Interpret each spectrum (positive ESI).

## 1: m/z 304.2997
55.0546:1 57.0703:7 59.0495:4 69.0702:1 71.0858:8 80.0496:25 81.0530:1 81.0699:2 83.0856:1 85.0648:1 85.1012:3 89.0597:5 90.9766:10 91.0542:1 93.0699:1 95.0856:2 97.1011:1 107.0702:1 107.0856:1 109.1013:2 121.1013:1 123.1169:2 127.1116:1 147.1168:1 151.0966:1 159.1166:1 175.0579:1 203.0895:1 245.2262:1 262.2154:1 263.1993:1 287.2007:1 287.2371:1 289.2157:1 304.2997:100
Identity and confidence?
Likely Cetylpyridinium, CCCCCCCCCCCCCCCC[n+]1ccccc1 or a close isomer (C21H38N, [M]+). Class: Pyridines and derivatives. tR 340 s.
Peaks: 57.0703 = C4H9+; 69.0702 = C5H9+; 71.0858 = C5H11+; 80.0496 = C5H6N+; 81.0699 = C6H9+; 83.0856 = C6H11+; 85.1012 = C6H13+; 91.0542 = C7H7+; 95.0856 = C7H11+; 109.1013 = C8H13+; 304.2997 = C21H38N+ precursor
Ranked candidates for C21H38N [M]+: Cetylpyridinium, CCCCCCCCCCCCCCCC[n+]1ccccc1 0.79; 1-[(4S)-4-methylpentadecyl]pyridin-1-ium, CCCCCCCCCCCC(C)CCC[n+]1ccccc1 0.03; something else 0.18

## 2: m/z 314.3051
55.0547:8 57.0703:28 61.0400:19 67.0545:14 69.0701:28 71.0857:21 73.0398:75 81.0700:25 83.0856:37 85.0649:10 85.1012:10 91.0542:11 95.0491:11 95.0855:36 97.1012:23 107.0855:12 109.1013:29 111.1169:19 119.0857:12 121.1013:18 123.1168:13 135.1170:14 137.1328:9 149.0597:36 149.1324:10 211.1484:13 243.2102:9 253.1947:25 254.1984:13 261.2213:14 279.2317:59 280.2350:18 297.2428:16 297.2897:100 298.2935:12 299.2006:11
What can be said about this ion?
Ion formula probably C19H40NO2+. The call may need more than this one scan. tR 340 s.

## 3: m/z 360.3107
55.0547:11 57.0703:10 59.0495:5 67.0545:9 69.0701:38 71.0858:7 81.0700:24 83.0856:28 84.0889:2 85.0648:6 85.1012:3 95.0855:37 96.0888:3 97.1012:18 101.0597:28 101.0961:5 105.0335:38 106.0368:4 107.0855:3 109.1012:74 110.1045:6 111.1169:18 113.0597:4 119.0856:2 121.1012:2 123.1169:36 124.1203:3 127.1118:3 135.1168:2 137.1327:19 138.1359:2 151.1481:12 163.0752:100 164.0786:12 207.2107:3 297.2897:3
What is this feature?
Ion C20H42NO4+, likely [M+NH4]+ of C20H38O4; structure open. tR 341 s.
Peaks: 55.0547 = C4H7+; 57.0703 = C4H9+; 59.0495 = C3H7O+; 67.0545 = C5H7+; 69.0701 = C5H9+; 71.0858 = C5H11+; 81.0700 = C6H9+; 83.0856 = C6H11+; 85.0648 = C5H9O+; 95.0855 = C7H11+; 97.1012 = C7H13+; 101.0597 = C5H9O2+; 101.0961 = C6H13O+; 105.0335 = C7H5O+; 109.1012 = C8H13+; 111.1169 = C8H15+; 137.1327 = C10H17+; 151.1481 = C11H19+

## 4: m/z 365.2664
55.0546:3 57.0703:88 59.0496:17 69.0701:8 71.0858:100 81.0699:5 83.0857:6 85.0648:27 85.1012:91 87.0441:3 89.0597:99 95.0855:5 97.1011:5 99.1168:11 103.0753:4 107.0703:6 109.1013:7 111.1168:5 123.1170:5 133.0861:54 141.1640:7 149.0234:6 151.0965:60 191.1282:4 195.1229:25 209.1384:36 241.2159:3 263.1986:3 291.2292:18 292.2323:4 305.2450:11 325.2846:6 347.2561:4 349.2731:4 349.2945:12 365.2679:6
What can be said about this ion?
Ion C20H38NaO4+, likely [M+Na]+ of C20H38O4; structure open. Another ion of the same compound would help confirm this. tR 341 s.
Peaks: 57.0703 = C4H9+; 59.0496 = C3H7O+; 69.0701 = C5H9+; 71.0858 = C5H11+; 81.0699 = C6H9+; 83.0857 = C6H11+; 85.0648 = C5H9O+; 85.1012 = C6H13+; 95.0855 = C7H11+; 97.1011 = C7H13+; 99.1168 = C7H15+; 107.0703 = C4H11O3+; 109.1013 = C8H13+; 111.1168 = C8H15+; 141.1640 = C10H21+; 151.0965 = C6H15O4+; 291.2292 = C17H32NaO2+ loss of C3H6O2; 305.2450 = C18H34NaO2+ loss of C2H4O2; 365.2679 = C20H38NaO4+ precursor

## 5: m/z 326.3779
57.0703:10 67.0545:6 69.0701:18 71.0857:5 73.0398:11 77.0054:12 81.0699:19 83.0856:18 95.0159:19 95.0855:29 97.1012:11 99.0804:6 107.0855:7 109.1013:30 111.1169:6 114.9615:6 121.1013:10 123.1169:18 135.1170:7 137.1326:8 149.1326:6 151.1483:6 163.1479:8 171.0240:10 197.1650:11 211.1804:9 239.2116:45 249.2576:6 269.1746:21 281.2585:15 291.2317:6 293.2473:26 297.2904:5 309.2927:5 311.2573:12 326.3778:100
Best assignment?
Ion formula probably C22H48N+. tR 341 s.

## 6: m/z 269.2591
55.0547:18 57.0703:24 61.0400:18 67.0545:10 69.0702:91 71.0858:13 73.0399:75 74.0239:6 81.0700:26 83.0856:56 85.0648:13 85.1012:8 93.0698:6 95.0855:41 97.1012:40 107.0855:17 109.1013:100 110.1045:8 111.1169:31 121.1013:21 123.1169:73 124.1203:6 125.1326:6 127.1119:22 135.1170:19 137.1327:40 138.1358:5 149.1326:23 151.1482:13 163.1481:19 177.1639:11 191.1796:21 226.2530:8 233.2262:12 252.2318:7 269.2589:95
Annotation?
Ion formula probably C16H33N2O+. tR 341 s.
Peaks: 55.0547 = C4H7+; 57.0703 = C4H9+; 67.0545 = C5H7+; 69.0702 = C5H9+; 71.0858 = C5H11+; 73.0399 = C2H5N2O+; 81.0700 = C6H9+; 83.0856 = C6H11+; 85.0648 = C5H9O+; 85.1012 = C6H13+; 93.0698 = C7H9+; 95.0855 = C7H11+; 97.1012 = C7H13+; 107.0855 = C8H11+; 109.1013 = C8H13+; 111.1169 = C8H15+; 125.1326 = C9H17+; 127.1119 = C8H15O+; 135.1170 = C10H15+; 137.1327 = C10H17+; 151.1482 = C11H19+; 177.1639 = C13H21+ loss of C3H12N2O; 191.1796 = C14H23+ loss of C2H10N2O; 226.2530 = C15H32N+ loss of HNCO; 252.2318 = C16H30NO+ loss of NH3; 269.2589 = C16H33N2O+ precursor

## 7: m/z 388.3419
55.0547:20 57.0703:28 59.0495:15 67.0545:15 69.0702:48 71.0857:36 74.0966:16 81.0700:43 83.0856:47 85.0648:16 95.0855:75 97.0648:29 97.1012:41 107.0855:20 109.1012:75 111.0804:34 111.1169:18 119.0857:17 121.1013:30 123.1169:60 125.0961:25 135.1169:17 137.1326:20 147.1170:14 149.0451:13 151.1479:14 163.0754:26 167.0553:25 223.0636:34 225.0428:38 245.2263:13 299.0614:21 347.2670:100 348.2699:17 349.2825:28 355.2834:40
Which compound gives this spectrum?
Ion C22H46NO4+, likely [M+NH4]+ of C22H42O4; structure open. tR 342 s.
Peaks: 55.0547 = C4H7+; 57.0703 = C4H9+; 59.0495 = C3H7O+; 67.0545 = C5H7+; 69.0702 = C5H9+; 71.0857 = C5H11+; 81.0700 = C6H9+; 83.0856 = C6H11+; 85.0648 = C5H9O+; 95.0855 = C7H11+; 97.0648 = C6H9O+; 97.1012 = C7H13+; 107.0855 = C8H11+; 109.1012 = C8H13+; 111.0804 = C7H11O+; 111.1169 = C8H15+; 119.0857 = C9H11+; 125.0961 = C8H13O+; 135.1169 = C10H15+; 137.1326 = C10H17+; 147.1170 = C11H15+; 151.1479 = C11H19+

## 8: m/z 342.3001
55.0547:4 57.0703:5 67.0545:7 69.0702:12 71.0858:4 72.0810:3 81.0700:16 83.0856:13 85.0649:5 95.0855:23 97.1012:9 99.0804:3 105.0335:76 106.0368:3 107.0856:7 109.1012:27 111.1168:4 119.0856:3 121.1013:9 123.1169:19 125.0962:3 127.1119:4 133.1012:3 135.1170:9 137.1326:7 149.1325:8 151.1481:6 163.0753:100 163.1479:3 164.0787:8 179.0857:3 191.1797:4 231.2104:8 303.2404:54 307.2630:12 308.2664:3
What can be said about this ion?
Ion C20H40NO3+, likely [M+NH4]+ of C20H36O3; structure open. tR 342 s.
Peaks: 55.0547 = C4H7+; 57.0703 = C4H9+; 67.0545 = C5H7+; 69.0702 = C5H9+; 71.0858 = C5H11+; 81.0700 = C6H9+; 83.0856 = C6H11+; 85.0649 = C5H9O+; 95.0855 = C7H11+; 97.1012 = C7H13+; 105.0335 = C7H5O+; 107.0856 = C8H11+; 109.1012 = C8H13+; 127.1119 = C8H15O+; 135.1170 = C10H15+; 137.1326 = C10H17+; 149.1325 = C11H17+; 151.1481 = C11H19+; 231.2104 = C17H27+; 307.2630 = C20H35O2+ loss of H2O + NH3

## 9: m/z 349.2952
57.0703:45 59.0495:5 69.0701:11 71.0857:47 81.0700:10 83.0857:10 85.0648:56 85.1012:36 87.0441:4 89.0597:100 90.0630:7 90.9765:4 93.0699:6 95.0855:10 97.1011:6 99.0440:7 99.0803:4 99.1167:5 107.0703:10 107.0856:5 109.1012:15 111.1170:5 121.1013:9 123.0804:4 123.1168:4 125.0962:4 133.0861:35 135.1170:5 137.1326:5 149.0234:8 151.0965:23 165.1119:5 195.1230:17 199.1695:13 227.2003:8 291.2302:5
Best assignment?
[M+H]+ of C19H40O5; a weak lead is 2-[2-[2-(2-undecoxyethoxy)ethoxy]ethoxy]ethanol, CCCCCCCCCCCOCCOCCOCCOCCO or something close to it. Class: Organooxygen compounds. tR 342 s.
Peaks: 57.0703 = C4H9+; 59.0495 = C3H7O+; 69.0701 = C5H9+; 71.0857 = C5H11+; 81.0700 = C6H9+; 83.0857 = C6H11+; 85.0648 = C5H9O+; 85.1012 = C6H13+; 93.0699 = C7H9+; 95.0855 = C7H11+; 97.1011 = C7H13+; 99.0440 = C5H7O2+; 99.0803 = C6H11O+; 99.1167 = C7H15+; 107.0703 = C4H11O3+; 107.0856 = C8H11+; 109.1012 = C8H13+; 111.1170 = C8H15+; 135.1170 = C10H15+; 137.1326 = C10H17+; 151.0965 = C6H15O4+; 165.1119 = C7H17O4+; 195.1230 = C8H19O5+
Ranked candidates for C19H40O5 [M+H]+: 2-[2-[2-(2-undecoxyethoxy)ethoxy]ethoxy]ethanol, CCCCCCCCCCCOCCOCCOCCOCCO 0.67; something else 0.33

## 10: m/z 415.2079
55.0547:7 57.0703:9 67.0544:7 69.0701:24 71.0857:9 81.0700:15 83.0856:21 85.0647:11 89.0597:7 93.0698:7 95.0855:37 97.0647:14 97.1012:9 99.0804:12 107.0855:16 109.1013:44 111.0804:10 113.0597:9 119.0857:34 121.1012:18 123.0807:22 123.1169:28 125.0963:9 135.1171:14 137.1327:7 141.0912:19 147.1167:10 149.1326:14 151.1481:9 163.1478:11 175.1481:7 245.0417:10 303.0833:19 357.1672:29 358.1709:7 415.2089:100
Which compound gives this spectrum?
Formula candidates: C20H35N2O3S2+ 0.27. Low-mass fragments fit 163.1478 C12H19+, 151.1481 C11H19+, 149.1326 C11H17+, 147.1167 C11H15+, 141.0912 C8H13O2+, 137.1327 C10H17+, 135.1171 C10H15+, 125.0963 C8H13O+, 123.0807 C8H11O+, 119.0857 C9H11+, 113.0597 C6H9O2+, 111.0804 C7H11O+, 109.1013 C8H13+, 107.0855 C8H11+, 99.0804 C6H11O+, 97.1012 C7H13+, 97.0647 C6H9O+, 95.0855 C7H11+, 93.0698 C7H9+, 89.0597 C4H9O2+, 85.0647 C5H9O+, 83.0856 C6H11+, 81.0700 C6H9+, 71.0857 C5H11+, 69.0701 C5H9+, 67.0544 C5H7+, 57.0703 C4H9+, 55.0547 C4H7+. Commonly read as 89.0597 (polyethylene glycol unit), though other structures fit. tR 343 s.

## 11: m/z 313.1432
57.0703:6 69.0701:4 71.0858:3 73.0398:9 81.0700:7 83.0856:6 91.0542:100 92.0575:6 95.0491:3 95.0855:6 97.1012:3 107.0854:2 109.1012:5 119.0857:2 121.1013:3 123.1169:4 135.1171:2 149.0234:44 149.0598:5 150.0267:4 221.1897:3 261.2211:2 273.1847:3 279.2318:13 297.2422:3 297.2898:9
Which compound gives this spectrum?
Likely Benzyl butyl phthalate, CCCCOC(=O)c1ccccc1C(=O)OCc1ccccc1 or a close isomer (C19H20O4, [M+H]+). Class: Benzene and substituted derivatives. tR 344 s.
Peaks: 57.0703 = C4H9+; 69.0701 = C5H9+; 81.0700 = C6H9+; 83.0856 = C6H11+; 91.0542 = C7H7+; 95.0855 = C7H11+; 109.1012 = C8H13+; 149.0234 = C8H5O3+; 149.0598 = C9H9O2+
Ranked candidates for C19H20O4 [M+H]+: Benzyl butyl phthalate, CCCCOC(=O)c1ccccc1C(=O)OCc1ccccc1 0.87; something else 0.13

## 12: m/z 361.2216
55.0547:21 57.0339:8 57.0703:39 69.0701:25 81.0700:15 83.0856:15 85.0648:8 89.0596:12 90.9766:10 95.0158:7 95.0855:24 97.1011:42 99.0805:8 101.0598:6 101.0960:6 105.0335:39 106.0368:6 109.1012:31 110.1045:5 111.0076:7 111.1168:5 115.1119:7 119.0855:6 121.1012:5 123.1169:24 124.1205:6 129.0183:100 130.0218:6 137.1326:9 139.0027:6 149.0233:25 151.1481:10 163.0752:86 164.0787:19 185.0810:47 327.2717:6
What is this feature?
Ion formula probably C18H33O7+. tR 346 s.
Peaks: 55.0547 = C4H7+; 57.0339 = C3H5O+; 57.0703 = C4H9+; 69.0701 = C5H9+; 81.0700 = C6H9+; 83.0856 = C6H11+; 85.0648 = C5H9O+; 89.0596 = C4H9O2+; 95.0855 = C7H11+; 97.1011 = C7H13+; 99.0805 = C6H11O+; 101.0598 = C5H9O2+; 101.0960 = C6H13O+; 105.0335 = C7H5O+; 109.1012 = C8H13+; 111.0076 = C5H3O3+; 111.1168 = C8H15+; 115.1119 = C7H15O+; 119.0855 = C9H11+; 129.0183 = C5H5O4+; 137.1326 = C10H17+; 149.0233 = C8H5O3+; 151.1481 = C11H19+; 163.0752 = C10H11O2+; 185.0810 = C9H13O4+
Ranked candidates for C18H32O7 [M+H]+: Tributyl citrate, CCCCOC(=O)CC(O)(CC(=O)OCCCC)C(=O)OCCCC 0.10; something else 0.90

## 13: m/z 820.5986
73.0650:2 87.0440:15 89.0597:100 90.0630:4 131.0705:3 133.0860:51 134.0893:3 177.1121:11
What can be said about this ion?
[M+NH4]+ of C40H82O15; a weak lead is CCCCCCCCCCCCOCCOCCOCCOCCOCCOCCOCCOCCOCCOCCOCCOCCOCCOCCO or something close to it. tR 347 s.
Peaks: 87.0440 = C4H7O2+; 89.0597 = C4H9O2+; 133.0860 = C6H13O3+; 177.1121 = C8H17O4+
Ranked candidates for C40H82O15 [M+NH4]+: CCCCCCCCCCCCOCCOCCOCCOCCOCCOCCOCCOCCOCCOCCOCCOCCOCCOCCO 0.54; something else 0.46

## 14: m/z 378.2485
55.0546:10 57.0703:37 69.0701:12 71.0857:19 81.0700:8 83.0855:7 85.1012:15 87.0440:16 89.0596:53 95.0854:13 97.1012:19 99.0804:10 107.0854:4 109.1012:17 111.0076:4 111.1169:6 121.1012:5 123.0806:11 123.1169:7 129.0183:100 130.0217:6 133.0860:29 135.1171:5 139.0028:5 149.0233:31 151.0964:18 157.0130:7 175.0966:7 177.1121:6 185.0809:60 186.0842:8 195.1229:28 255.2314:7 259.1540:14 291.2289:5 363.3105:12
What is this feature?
Low-mass fragments fit 151.0964 C6H15O4+, 135.1171 C10H15+, 133.0860 C6H13O3+, 129.0183 C5H5O4+, 123.0806 C8H11O+, 111.1169 C8H15+, 109.1012 C8H13+, 99.0804 C6H11O+, 97.1012 C7H13+, 95.0854 C7H11+, 89.0596 C4H9O2+, 87.0440 C4H7O2+, 85.1012 C6H13+, 83.0855 C6H11+, 81.0700 C6H9+, 71.0857 C5H11+, 69.0701 C5H9+, 57.0703 C4H9+, 55.0546 C4H7+. Commonly read as 133.0860 (polyethylene glycol unit), 89.0596 (polyethylene glycol unit), though other structures fit. tR 347 s.

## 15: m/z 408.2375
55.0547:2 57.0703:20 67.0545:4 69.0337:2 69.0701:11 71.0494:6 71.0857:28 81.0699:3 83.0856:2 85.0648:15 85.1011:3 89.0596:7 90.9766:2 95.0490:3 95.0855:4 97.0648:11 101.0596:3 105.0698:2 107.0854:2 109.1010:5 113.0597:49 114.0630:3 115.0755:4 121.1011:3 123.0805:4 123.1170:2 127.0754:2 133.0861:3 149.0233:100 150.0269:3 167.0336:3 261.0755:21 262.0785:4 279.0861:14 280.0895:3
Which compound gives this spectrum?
Ion formula probably C22H34NO6+. tR 347 s.
Peaks: 57.0703 = C4H9+; 67.0545 = C5H7+; 69.0701 = C5H9+; 71.0494 = C4H7O+; 71.0857 = C5H11+; 85.0648 = C5H9O+; 97.0648 = C6H9O+; 109.1010 = C8H13+; 113.0597 = C6H9O2+; 149.0233 = C8H5O3+; 279.0861 = C14H15O6+

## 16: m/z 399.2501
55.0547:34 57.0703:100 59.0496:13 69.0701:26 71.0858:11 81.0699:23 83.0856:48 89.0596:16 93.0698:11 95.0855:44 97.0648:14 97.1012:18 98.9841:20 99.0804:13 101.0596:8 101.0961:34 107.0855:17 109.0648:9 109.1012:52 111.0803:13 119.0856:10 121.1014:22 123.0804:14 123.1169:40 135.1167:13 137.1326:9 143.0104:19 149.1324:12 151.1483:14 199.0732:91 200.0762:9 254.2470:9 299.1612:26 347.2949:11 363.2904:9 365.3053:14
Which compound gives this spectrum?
Tentatively Tri(butoxyethyl)phosphate, CCCCOCCOP(=O)(OCCOCCCC)OCCOCCCC (C18H39O7P, [M+H]+). tR 347 s.
Peaks: 55.0547 = C4H7+; 57.0703 = C4H9+; 59.0496 = C3H7O+; 69.0701 = C5H9+; 71.0858 = C5H11+; 81.0699 = C6H9+; 83.0856 = C6H11+; 89.0596 = C4H9O2+; 93.0698 = C7H9+; 95.0855 = C7H11+; 97.0648 = C6H9O+; 97.1012 = C7H13+; 98.9841 = H4O4P+; 99.0804 = C6H11O+; 101.0596 = C5H9O2+; 101.0961 = C6H13O+; 107.0855 = C8H11+; 109.0648 = C7H9O+; 109.1012 = C8H13+; 111.0803 = C7H11O+; 119.0856 = C9H11+; 123.0804 = C8H11O+; 135.1167 = C10H15+; 137.1326 = C10H17+; 143.0104 = C2H8O5P+; 149.1324 = C11H17+; 151.1483 = C11H19+; 199.0732 = C6H16O5P+; 299.1612 = C12H28O6P+
Ranked candidates for C18H39O7P [M+H]+: Tri(butoxyethyl)phosphate, CCCCOCCOP(=O)(OCCOCCCC)OCCOCCCC 0.67; tris[2-(2-methylpropoxy)ethyl] phosphate, CC(C)COCCOP(=O)(OCCOCC(C)C)OCCOCC(C)C 0.03; tris(2-butan-2-yloxyethyl) phosphate, CCC(C)OCCOP(=O)(OCCOC(C)CC)OCCOC(C)CC 0.03; something else 0.27

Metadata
Acquired on: Q Exactive
Run type: blank
Data set: Mice GI lumen contents
Keywords: Metabolomics, Mice, Mice GI contents
